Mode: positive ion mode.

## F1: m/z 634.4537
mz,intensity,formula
71.086,34,C5H11+
81.070,6,C6H9+
85.101,25,C6H13+
87.044,18,C4H7O2+
89.060,100,C4H9O2+
91.054,7,C7H7+
93.070,8,C7H9+
105.070,4,
107.070,6,C4H11O3+
107.086,4,C8H11+
119.086,6,C9H11+
121.065,26,C8H9O+
123.081,4,C8H11O+
131.070,7,C6H11O3+
133.086,65,C6H13O3+
135.081,6,C9H11O+
147.081,11,C10H11O+
149.096,4,C10H13O+
163.112,5,C11H15O+
165.091,12,C10H13O2+
177.113,20,C8H17O4+
209.118,6,C12H17O3+
247.206,27,C17H27O+
273.222,4,C19H29O+
291.232,35,C19H31O2+
313.272,4,C19H37O3+
335.258,9,C21H35O3+
433.239,7,
447.349,11,
460.225,10,
461.233,8,
491.286,5,C24H43O10+
533.255,40,
575.305,28,
593.276,19,
617.427,8,C33H61O10+
ID: Tentatively Nonoxynol-9, CCCCCCCCCc1ccc(OCCOCCOCCOCCOCCOCCOCCOCCOCCO)cc1 (C33H60O10, [M+NH4]+). (p = 0.52). RT 771 s.
Chance of each structure for C33H60O10 [M+NH4]+: Nonoxynol-9, CCCCCCCCCc1ccc(OCCOCCOCCOCCOCCOCCOCCOCCOCCO)cc1 0.52 | CCCCCCC(C)(C)c1ccc(OCCOCCOCCOCCOCCOCCOCCOCCOCCO)cc1 0.08 | CCC(C)CC(C)(CC)c1ccc(OCCOCCOCCOCCOCCOCCOCCOCCOCCO)cc1 0.06 | CCC(C)CCC(CC)c1ccc(OCCOCCOCCOCCOCCOCCOCCOCCOCCO)cc1 0.06 | none of these 0.28

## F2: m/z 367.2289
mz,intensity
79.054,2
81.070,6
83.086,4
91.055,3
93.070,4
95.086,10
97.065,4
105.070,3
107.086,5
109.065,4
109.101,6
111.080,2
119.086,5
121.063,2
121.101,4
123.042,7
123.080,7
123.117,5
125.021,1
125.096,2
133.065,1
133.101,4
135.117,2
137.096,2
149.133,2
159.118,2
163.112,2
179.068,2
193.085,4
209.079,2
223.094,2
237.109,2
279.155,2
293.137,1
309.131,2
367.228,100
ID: By mass alone: 149.133 C11H17+, 135.117 C10H15+, 133.101 C10H13+, 123.117 C9H15+, 121.101 C9H13+, 119.086 C9H11+, 109.101 C8H13+, 109.065 C7H9O+, 107.086 C8H11+, 105.070 C8H9+, 97.065 C6H9O+, 95.086 C7H11+, 93.070 C7H9+, 91.055 C7H7+, 83.086 C6H11+, 81.070 C6H9+, 79.054 C6H7+. Commonly read as 91.055 (benzyl or tropylium), though other structures fit. No confident formula. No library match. RT 749 s.

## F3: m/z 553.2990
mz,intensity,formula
79.054,16,C6H7+
81.070,37,C6H9+
91.054,24,C7H7+
93.070,51,C7H9+
94.073,14,
95.086,43,C7H11+
105.070,57,C8H9+
106.073,20,
107.086,59,C8H11+
108.089,16,
109.101,45,C8H13+
119.086,97,C9H11+
120.089,37,
121.101,51,C9H13+
122.104,19,
131.086,27,C10H11+
133.101,54,C10H13+
134.105,21,
135.117,37,C10H15+
143.086,19,C11H11+
145.101,65,C11H13+
146.105,32,
147.117,22,C11H15+
157.102,34,C12H13+
158.105,19,
159.117,34,C12H15+
160.120,19,
171.117,19,C13H15+
173.133,23,C13H17+
175.149,33,C13H19+
176.152,22,
183.117,16,C14H15+
197.133,18,C15H17+
198.136,15,
447.347,19,
553.299,100,precursor
ID: Ion C27H46NaO10+, likely [M+Na]+ of C27H46O10; structure open. Another ion of the same compound would help confirm this. (p = 0.80). RT 784 s.

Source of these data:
Organism listed for the study: Solanum lycopersicum
Mass spectrometer: Q Exactive
Study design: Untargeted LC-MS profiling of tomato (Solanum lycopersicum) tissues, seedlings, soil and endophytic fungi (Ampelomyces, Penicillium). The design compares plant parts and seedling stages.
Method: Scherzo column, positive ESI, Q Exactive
Extract: methanol-water (1:1)
Material: soil
Data set: Tomato Endophyte Positive Mode
Accession: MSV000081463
